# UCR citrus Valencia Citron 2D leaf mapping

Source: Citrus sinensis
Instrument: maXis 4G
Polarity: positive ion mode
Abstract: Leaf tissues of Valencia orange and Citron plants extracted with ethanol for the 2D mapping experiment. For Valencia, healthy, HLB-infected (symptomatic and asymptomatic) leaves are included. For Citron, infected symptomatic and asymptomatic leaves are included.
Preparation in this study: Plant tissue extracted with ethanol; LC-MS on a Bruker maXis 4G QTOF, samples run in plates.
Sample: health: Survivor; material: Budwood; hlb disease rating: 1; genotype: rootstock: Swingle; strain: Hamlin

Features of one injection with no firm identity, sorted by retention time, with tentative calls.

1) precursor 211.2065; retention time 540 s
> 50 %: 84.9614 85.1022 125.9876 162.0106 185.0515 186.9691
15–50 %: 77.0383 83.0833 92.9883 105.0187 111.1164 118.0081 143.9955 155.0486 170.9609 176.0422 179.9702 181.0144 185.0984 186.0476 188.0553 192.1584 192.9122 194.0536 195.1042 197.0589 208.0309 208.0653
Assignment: Low-mass fragments fit 111.1164 C8H15+, 85.1022 C6H13+. Formula: undetermined. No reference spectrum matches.

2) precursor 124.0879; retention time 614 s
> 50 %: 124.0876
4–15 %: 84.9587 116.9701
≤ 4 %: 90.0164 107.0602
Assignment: Tentative composition C6H10N3+. This scan alone may not settle the call.

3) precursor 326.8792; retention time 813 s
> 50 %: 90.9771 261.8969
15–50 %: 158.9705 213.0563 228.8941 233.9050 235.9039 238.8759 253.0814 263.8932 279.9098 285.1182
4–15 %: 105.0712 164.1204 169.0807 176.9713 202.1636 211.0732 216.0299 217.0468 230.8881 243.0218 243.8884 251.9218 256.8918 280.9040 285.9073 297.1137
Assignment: Likely inorganic or metal-containing ion. This scan alone may not settle the call.
